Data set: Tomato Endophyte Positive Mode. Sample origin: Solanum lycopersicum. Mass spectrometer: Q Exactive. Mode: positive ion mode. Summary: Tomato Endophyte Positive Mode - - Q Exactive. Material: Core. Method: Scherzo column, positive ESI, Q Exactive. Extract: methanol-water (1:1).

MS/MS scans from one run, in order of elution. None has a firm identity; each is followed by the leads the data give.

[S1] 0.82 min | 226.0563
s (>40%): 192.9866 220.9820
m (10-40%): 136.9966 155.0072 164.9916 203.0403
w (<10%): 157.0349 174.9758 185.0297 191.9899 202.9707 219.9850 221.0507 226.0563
Best ion formula, uncertain: C6H12NO8+. Another ion of the same compound would help confirm this. Much of the strong signal is not assigned to this ion.

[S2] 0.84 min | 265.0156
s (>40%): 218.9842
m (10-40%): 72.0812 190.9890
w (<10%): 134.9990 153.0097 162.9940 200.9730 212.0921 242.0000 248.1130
Reads as metal adduct ion.

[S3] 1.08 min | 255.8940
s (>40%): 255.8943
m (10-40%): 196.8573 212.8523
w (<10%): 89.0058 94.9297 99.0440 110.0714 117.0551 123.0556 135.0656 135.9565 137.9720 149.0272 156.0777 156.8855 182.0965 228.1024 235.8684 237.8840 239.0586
Reads as inorganic or metal-containing ion.

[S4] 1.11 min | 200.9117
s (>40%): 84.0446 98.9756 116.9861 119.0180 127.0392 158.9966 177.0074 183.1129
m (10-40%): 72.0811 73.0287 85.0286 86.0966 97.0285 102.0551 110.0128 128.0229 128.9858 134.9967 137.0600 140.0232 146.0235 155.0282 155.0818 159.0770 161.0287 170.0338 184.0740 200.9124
No formula scored well. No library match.

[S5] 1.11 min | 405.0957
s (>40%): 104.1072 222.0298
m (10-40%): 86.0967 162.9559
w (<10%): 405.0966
By mass alone: 104.1072 C5H14NO+, 86.0967 C5H12N+. No formula scored well. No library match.

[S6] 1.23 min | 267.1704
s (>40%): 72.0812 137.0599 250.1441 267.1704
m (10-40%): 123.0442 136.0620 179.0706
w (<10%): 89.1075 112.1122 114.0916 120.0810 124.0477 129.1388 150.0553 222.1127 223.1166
[M+H]+ of C14H22N2O3; a weak lead is COc1cc(CCC(=O)NCCCCN)ccc1O or something close to it.
Peak formulas, by exact mass: 72.0812 = C4H10N+ (C10H13NO3 lost) | 120.0810 = C8H10N+ (C6H13NO3 lost) | 123.0442 = C7H7O2+ (C7H16N2O lost) | 137.0599 = C8H9O2+ (C6H14N2O lost) | 179.0706 = C10H11O3+ (C4H12N2 lost) | 250.1441 = C14H20NO3+ (NH3 lost) | 267.1704 = C14H23N2O3+ precursor
Possible structures for C14H22N2O3 [M+H]+ (probability): COc1cc(CCC(=O)NCCCCN)ccc1O: 44% | other: 56%

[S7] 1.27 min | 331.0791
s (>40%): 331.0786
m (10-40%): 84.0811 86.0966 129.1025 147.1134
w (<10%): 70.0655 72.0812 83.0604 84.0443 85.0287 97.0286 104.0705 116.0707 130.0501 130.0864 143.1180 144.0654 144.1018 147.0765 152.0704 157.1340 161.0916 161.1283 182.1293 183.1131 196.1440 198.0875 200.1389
By mass alone: 147.1134 C6H15N2O2+, 147.0765 C5H11N2O3+, 143.1180 C7H15N2O+, 130.0864 C6H12NO2+, 129.1025 C6H13N2O+, 116.0707 C5H10NO2+, 104.0705 C4H10NO2+, 97.0286 C5H5O2+, 86.0966 C5H12N+, 84.0811 C5H10N+, 84.0443 C4H6NO+, 83.0604 C4H7N2+, 72.0812 C4H10N+, 70.0655 C4H8N+. Candidate ion formulas, none certain: C13H19N2O4S2+ (92% of fragment height). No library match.

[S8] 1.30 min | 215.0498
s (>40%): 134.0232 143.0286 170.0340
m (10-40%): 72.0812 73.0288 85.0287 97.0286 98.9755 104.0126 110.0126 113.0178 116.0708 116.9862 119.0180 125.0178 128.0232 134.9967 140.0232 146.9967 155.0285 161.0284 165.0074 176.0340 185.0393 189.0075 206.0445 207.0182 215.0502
Mass differences fit CH2O to 185.0393, C2H4O2 to 155.0285. By mass alone: 116.0708 C5H10NO2+, 97.0286 C5H5O2+, 85.0287 C4H5O2+, 73.0288 C3H5O2+, 72.0812 C4H10N+. No formula scored well. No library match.

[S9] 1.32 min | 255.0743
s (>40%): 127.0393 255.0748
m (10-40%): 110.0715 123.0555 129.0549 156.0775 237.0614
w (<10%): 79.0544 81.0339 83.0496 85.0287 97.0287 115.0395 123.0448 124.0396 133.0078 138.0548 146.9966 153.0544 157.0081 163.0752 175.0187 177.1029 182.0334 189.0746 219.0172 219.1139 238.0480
Ion C9H16KN2O4+, likely [M+K]+ of C9H16N2O4; structure open. Another ion of the same compound would help confirm this.
Peak formulas, by exact mass: 79.0544 = C6H7+ (C3H9KN2O4 lost) | 81.0339 = C5H5O+ (C4H11KN2O3 lost) | 83.0496 = C5H7O+ (C4H9KN2O3 lost) | 85.0287 = C4H5O2+ (C5H11KN2O2 lost) | 97.0287 = C5H5O2+ (C4H11KN2O2 lost) | 115.0395 = C5H7O3+ (C4H9KN2O lost) | 123.0448 = C7H7O2+ (C2H9KN2O2 lost) | 123.0555 = C6H7N2O+ (C3H9KO3 lost) | 124.0396 = C6H6NO2+ (C3H10KNO2 lost) | 127.0393 = C6H7O3+ (C3H9KN2O lost) | 129.0549 = C6H9O3+ (C3H7KN2O lost) | 138.0548 = C7H8NO2+ (C2H8KNO2 lost) | 153.0544 = C8H9O3+ (CH7KN2O lost) | 238.0480 = C9H13KNO4+ (NH3 lost) | 255.0748 = C9H16KN2O4+ precursor

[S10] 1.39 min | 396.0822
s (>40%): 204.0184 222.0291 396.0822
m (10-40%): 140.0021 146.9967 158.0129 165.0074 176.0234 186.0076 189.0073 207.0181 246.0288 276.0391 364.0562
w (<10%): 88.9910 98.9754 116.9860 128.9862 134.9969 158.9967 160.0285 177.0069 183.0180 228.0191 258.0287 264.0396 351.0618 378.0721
Reads as metal adduct ion.

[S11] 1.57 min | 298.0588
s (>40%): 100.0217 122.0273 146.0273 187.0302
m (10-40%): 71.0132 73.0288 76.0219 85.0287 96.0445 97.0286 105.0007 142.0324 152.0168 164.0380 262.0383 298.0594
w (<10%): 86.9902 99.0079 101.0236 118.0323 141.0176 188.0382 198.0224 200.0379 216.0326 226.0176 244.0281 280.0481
Best ion formula, uncertain: C9H16NO8S+.
Peak formulas, by exact mass: 71.0132 = C3H3O2+ | 73.0288 = C3H5O2+ | 76.0219 = C2H6NS+ | 85.0287 = C4H5O2+ | 86.9902 = C3H3OS+ | 96.0445 = C5H6NO+ | 97.0286 = C5H5O2+ | 99.0079 = C4H3O3+ (C5H13NO5S lost) | 100.0217 = C4H6NS+ (C5H10O8 lost) | 105.0007 = C3H5O2S+ (C6H11NO6 lost) | 118.0323 = C4H8NOS+ (C5H8O7 lost) | 122.0273 = C3H8NO2S+ (C6H8O6 lost) | 141.0176 = C6H5O4+ (C3H11NO4S lost) | 142.0324 = C6H8NOS+ (C3H8O7 lost) | 146.0273 = C5H8NO2S+ (C4H8O6 lost) | 152.0168 = C7H6NOS+ (C2H10O7 lost) | 164.0380 = C5H10NO3S+ (C4H6O5 lost) | 187.0302 = C7H9NO3S+• | 188.0382 = C7H10NO3S+ (C2H6O5 lost) | 198.0224 = C8H8NO3S+ (CH8O5 lost) | 200.0379 = C8H10NO3S+ (CH6O5 lost) | 216.0326 = C8H10NO4S+ (CH6O4 lost) | 226.0176 = C9H8NO4S+ (H8O4 lost) | 244.0281 = C9H10NO5S+ (3 H2O lost) | 262.0383 = C9H12NO6S+ (2 H2O lost) | 280.0481 = C9H14NO7S+ (H2O lost) | 298.0594 = C9H16NO8S+ precursor
Possible structures for C9H15NO8S [M+H]+ (probability): O=C(O)C(CS)NC1OC(C(=O)O)C(O)C(O)C1O (in silico): 8% | O=C(O)C(CS)NC(=O)C1OC(O)C(O)C(O)C1O (in silico): 3% | other: 89%

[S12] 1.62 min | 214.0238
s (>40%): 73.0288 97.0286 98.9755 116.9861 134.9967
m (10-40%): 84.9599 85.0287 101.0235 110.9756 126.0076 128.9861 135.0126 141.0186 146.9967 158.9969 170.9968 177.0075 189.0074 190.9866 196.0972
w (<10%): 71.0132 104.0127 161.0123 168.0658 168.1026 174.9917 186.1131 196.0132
Reads as calcium adduct ion (CaC4H11N2O4Na+).

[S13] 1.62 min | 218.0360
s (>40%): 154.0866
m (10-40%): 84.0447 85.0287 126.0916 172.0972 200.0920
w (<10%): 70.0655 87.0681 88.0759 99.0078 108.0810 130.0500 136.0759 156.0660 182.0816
Best ion formula, uncertain: C6H10NaO7+. What was isolated is the M+1 isotope of that ion.

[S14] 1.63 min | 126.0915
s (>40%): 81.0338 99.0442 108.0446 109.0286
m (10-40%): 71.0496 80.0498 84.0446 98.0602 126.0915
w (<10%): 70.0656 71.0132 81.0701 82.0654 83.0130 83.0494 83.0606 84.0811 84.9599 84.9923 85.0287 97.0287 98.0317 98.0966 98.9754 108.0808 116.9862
Ion C7H12NO+, likely [M+H]+ of C7H11NO; structure open.

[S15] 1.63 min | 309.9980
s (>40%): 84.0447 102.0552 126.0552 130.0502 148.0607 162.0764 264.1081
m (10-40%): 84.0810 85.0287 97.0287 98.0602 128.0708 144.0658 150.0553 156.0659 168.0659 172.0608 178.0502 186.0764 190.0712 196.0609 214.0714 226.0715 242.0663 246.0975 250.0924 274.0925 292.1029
By mass alone: 130.0502 C5H8NO3+, 126.0552 C6H8NO2+, 102.0552 C4H8NO2+, 98.0602 C5H8NO+, 97.0287 C5H5O2+, 85.0287 C4H5O2+, 84.0810 C5H10N+, 84.0447 C4H6NO+. No formula scored well. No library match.

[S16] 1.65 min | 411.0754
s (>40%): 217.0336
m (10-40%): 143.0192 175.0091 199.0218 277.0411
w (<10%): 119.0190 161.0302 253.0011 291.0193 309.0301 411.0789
Composition C12H20NaO14+; not identified further. Another ion of the same compound would help confirm this.

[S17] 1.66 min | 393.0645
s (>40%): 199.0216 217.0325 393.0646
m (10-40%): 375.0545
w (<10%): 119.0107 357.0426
[M+Na]+ of C12H18O13; a weak lead is Digalacturonate, O=C(O)C1OC(OC2C(C(=O)O)OC(O)C(O)C2O)C(O)C(O)C1O or something close to it.
Peak formulas, by exact mass: 119.0107 = C5H4NaO2+ | 199.0216 = C6H8NaO6+ (C6H10O7 lost) | 217.0325 = C6H10NaO7+ (C6H8O6 lost) | 375.0545 = C12H16NaO12+ (H2O lost) | 393.0646 = C12H18NaO13+ precursor
Possible structures for C12H18O13 [M+Na]+ (probability): Digalacturonate, O=C(O)C1OC(OC2C(C(=O)O)OC(O)C(O)C2O)C(O)C(O)C1O: 69% | O=CC(O)C(O)C(O)C(O)C(=O)OC(C=O)C(O)C(O)C(O)C(=O)O: 6% | other: 25%

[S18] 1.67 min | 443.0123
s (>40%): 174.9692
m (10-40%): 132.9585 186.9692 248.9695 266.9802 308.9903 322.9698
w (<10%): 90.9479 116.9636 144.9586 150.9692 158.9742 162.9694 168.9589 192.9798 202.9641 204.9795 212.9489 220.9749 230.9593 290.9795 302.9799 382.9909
Reads as inorganic or metal-containing ion.

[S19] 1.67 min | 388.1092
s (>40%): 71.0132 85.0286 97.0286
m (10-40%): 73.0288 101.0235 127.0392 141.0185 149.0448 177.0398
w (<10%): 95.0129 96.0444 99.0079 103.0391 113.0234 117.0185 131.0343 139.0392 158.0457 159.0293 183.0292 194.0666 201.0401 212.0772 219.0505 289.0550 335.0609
[M+NH4]+ of C12H18O13; a weak lead is Digalacturonate, O=C(O)C1OC(OC2C(C(=O)O)OC(O)C(O)C2O)C(O)C(O)C1O or something close to it.
Peak formulas, by exact mass: 71.0132 = C3H3O2+ | 73.0288 = C3H5O2+ | 85.0286 = C4H5O2+ | 97.0286 = C5H5O2+ | 99.0079 = C4H3O3+ | 101.0235 = C4H5O3+ | 103.0391 = C4H7O3+ | 113.0234 = C5H5O3+ | 127.0392 = C6H7O3+ | 131.0343 = C5H7O4+ | 139.0392 = C7H7O3+ | 141.0185 = C6H5O4+ | 149.0448 = C5H9O5+ | 159.0293 = C6H7O5+ | 177.0398 = C6H9O6+ | 183.0292 = C8H7O5+ | 201.0401 = C8H9O6+ (C4H13NO7 lost) | 219.0505 = C8H11O7+ (C4H11NO6 lost) | 289.0550 = C11H13O9+ (CH9NO4 lost) | 335.0609 = C12H15O11+ (2 H2O + NH3 lost)
Possible structures for C12H18O13 [M+NH4]+ (probability): O=CC(O)C(O)C(O)C(O)C(=O)OC(C=O)C(O)C(O)C(O)C(=O)O: 23% | Digalacturonate, O=C(O)C1OC(OC2C(C(=O)O)OC(O)C(O)C2O)C(O)C(O)C1O: 17% | other: 60%
